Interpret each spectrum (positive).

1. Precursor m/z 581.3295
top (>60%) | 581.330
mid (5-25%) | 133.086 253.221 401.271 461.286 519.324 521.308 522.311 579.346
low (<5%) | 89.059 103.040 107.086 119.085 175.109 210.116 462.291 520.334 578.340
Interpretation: Best ion formula, uncertain: C29H50NaO10+. Elutes at 401 s.

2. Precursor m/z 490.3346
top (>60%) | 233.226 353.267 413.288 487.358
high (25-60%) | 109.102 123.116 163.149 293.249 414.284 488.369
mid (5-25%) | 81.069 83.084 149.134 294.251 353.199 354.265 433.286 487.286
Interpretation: By mass alone: 123.116 C9H15+, 81.069 C6H9+. Elutes at 402 s.

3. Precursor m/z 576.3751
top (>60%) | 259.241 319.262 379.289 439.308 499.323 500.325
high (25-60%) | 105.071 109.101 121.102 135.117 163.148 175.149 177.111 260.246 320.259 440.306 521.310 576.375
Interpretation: Best ion formula, uncertain: C29H54NO10+. This spectrum alone may not be enough to confirm it. Confidence 0.62. Elutes at 403 s.
Annotated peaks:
  m/z 109.101 C8H13+
  m/z 135.117 C10H15+
  m/z 163.148 C12H19+
  m/z 177.111 C8H17O4+
  m/z 259.241 C19H31+
  m/z 319.262 C21H35O2+
  m/z 320.259 C20H34NO2+
  m/z 439.308 C28H41NO3+•
  m/z 499.323 C27H47O8+ (loss of C2H7NO2)
  m/z 576.375 C29H54NO10+ precursor

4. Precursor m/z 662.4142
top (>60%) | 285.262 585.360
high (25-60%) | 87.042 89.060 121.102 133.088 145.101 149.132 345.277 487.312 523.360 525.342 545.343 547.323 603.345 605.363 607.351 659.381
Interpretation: Best ion formula, uncertain: C34H61O12+. The selected precursor is its M+1 isotope peak. Elutes at 403 s.

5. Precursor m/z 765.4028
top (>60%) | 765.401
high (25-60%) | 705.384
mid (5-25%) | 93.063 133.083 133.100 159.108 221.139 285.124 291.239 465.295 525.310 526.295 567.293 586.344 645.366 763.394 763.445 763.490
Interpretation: By mass alone: 133.100 C10H13+. Elutes at 404 s.

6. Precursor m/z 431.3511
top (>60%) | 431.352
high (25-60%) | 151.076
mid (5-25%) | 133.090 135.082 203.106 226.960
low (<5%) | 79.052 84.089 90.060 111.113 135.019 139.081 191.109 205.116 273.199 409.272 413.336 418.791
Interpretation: Best ion formula, uncertain: C28H47O3+. This scan alone may not settle the call. Elutes at 404 s.

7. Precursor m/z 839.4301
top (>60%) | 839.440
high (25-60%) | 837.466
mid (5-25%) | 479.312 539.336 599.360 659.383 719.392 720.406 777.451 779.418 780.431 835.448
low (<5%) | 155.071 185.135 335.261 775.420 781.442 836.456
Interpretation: By mass alone: 155.071 C8H11O3+. Elutes at 404 s.

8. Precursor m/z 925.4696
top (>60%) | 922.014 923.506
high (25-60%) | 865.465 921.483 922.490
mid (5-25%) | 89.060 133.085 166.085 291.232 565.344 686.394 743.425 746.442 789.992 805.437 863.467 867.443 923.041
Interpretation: Best ion formula, uncertain: C45H74NaO18+. This scan alone may not settle the call. Elutes at 404 s.

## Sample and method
Sample origin: Homo sapiens
MS platform: maXis
Preparation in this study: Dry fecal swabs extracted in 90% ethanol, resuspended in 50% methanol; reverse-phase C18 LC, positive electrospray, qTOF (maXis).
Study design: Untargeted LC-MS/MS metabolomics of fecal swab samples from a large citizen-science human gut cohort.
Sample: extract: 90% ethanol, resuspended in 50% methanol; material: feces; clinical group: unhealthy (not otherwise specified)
Project: AmericanGut3K dataset
